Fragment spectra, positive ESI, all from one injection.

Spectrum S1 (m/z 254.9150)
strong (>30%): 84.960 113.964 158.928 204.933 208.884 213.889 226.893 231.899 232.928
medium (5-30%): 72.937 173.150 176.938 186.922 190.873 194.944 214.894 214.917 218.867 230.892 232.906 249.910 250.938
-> Likely inorganic or metal-containing ion. RT = 721 s

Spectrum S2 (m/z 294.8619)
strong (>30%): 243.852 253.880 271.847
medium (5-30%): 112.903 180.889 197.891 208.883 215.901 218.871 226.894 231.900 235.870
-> Likely inorganic or metal-containing ion. RT = 721 s

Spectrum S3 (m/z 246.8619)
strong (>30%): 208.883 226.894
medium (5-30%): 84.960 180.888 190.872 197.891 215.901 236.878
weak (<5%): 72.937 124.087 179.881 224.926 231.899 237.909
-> Likely inorganic or metal-containing ion. RT = 722 s

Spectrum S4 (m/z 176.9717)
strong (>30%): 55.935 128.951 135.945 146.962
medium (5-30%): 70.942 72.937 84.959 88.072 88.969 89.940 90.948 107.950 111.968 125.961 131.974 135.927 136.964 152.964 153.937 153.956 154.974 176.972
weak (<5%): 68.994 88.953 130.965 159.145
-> Likely inorganic or metal-containing ion. RT = 722 s

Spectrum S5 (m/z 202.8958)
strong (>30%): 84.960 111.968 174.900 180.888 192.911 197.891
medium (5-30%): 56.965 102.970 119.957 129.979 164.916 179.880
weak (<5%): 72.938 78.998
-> Likely inorganic or metal-containing ion. RT = 723 s

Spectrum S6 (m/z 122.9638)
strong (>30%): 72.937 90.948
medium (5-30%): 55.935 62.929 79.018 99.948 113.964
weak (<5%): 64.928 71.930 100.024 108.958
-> Likely inorganic or metal-containing ion. RT = 724 s

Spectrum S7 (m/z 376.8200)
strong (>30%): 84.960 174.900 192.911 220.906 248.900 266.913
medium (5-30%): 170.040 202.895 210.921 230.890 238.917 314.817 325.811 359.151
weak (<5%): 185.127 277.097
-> Likely inorganic or metal-containing ion. RT = 724 s

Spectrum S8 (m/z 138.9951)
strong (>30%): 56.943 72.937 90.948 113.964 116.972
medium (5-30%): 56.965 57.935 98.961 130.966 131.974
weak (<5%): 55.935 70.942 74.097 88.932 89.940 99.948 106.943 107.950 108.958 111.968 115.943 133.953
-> Likely inorganic or metal-containing ion. RT = 724 s

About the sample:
Sample origin: Mus musculus
Mass spectrometer: Q Exactive
Preparation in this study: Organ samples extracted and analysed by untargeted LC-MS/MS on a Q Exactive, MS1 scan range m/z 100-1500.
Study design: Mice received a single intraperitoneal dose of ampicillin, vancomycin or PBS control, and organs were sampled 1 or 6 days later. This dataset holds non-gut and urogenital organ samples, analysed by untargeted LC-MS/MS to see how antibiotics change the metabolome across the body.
Run details: sex: female; material: brain
Dataset: ABX 3D Mouse Plates 22-28
Keywords: 3DMouse
